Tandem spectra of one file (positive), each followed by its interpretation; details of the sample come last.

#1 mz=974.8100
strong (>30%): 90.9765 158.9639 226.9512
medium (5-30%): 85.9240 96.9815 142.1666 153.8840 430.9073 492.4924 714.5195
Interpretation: Probably not a sample metabolite as such: salt cluster ion, C14H10O24F6Na13+. (p = 0.88). Retention time: 14.0 min.

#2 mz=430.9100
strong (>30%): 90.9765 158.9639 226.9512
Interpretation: Likely inorganic or metal-containing ion. (p = 0.80). Retention time: 14.1 min.

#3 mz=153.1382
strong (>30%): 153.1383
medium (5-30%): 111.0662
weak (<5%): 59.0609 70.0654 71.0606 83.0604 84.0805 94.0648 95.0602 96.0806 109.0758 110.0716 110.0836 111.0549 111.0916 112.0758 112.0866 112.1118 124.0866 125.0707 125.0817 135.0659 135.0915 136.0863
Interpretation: Ion formula C9H17N2+; adduct and structure open. Retention time: 14.0 min.

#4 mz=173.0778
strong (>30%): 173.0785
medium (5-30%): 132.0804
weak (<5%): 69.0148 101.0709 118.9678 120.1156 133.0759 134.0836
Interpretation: Likely inorganic or metal-containing ion. A better scan would help confirm this. (p = 0.78). Retention time: 14.1 min.

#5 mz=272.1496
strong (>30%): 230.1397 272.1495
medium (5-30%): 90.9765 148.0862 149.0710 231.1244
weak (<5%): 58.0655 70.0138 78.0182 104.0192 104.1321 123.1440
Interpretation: Precursor loses C2H2O to 230.1397. By mass alone: 148.0862 C8H10N3+, 58.0655 C3H8N+. Candidate ion formulas, none certain: C14H18N5O+ 0.44. Retention time: 14.0 min.

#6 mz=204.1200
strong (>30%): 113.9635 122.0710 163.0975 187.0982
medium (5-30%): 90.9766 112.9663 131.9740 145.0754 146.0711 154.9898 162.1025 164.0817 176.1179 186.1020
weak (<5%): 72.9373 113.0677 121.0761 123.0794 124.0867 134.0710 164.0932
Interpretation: By mass alone: 122.0710 C6H8N3+. Retention time: 14.1 min.

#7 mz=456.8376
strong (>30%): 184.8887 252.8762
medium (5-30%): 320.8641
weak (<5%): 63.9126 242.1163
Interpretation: Likely inorganic or metal-containing ion. (p = 0.80). Retention time: 14.0 min.

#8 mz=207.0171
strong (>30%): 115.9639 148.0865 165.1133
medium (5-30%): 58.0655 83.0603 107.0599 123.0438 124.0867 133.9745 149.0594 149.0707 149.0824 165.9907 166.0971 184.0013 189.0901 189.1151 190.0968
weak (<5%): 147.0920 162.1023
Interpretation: By mass alone: 83.0603 C4H7N2+, 58.0655 C3H8N+. Retention time: 14.1 min.

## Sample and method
Acquired on: Q Exactive
Run type: blank
Data set: ABX 3D Mouse Plates 22-28
